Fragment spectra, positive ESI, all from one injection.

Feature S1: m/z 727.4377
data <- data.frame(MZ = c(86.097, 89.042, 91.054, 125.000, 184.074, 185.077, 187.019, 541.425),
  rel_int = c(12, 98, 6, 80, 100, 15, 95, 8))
Fragments with one fitting formula: 91.054 C7H7+, 86.097 C5H12N+. No formula scored well. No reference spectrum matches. Retention 10.7 min.

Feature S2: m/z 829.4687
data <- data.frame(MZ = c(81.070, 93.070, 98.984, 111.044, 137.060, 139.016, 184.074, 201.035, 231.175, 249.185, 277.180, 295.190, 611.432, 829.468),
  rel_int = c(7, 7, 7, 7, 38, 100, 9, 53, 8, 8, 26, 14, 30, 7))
Fragments with one fitting formula: 137.060 C8H9O2+, 111.044 C6H7O2+, 93.070 C7H9+, 81.070 C6H9+. No formula scored well. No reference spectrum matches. Retention 10.7 min.

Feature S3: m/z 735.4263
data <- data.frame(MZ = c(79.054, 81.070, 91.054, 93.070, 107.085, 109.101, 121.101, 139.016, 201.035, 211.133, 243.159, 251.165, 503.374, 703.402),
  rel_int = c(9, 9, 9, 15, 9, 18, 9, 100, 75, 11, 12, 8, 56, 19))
Mass differences fit CH4O to 703.402. Fragments with one fitting formula: 121.101 C9H13+, 109.101 C8H13+, 107.085 C8H11+, 93.070 C7H9+, 91.054 C7H7+, 81.070 C6H9+, 79.054 C6H7+. No formula scored well. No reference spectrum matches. Retention 10.8 min.

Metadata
Organism or sample type: Pseudo-nitzschia galaxiae
MS platform: Q-Exactive
Preparation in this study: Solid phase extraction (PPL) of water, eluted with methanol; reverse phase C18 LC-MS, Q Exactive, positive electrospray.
Extract: unfiltered
Material: culture dissolved organic matter
Dataset: Pseudonitzschia Metabolomes
